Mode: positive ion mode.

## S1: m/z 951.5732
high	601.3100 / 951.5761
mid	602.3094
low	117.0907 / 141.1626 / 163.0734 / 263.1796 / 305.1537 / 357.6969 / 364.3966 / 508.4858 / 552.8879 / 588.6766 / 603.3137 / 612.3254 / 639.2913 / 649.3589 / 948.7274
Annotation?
Small ions: 141.1626 C10H21+, 117.0907 C6H13O2+. tR 517 s.

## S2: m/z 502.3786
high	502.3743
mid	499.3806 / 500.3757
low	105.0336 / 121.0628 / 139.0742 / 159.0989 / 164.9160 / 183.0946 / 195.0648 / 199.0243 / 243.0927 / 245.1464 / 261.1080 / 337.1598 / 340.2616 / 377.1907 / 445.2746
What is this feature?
Unassigned. tR 508 s.

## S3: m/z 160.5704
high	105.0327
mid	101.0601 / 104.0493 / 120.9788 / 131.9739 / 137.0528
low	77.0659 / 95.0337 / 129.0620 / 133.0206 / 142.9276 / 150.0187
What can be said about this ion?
Unknown. tR 287 s.

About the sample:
Species: Homo sapiens
Instrument: maXis
Study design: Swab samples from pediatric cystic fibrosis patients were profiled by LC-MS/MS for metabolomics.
This injection: method: maXis LC-MS/MS; clinical group: pediatric cystic fibrosis
Title: Pediatric CF samples
Repository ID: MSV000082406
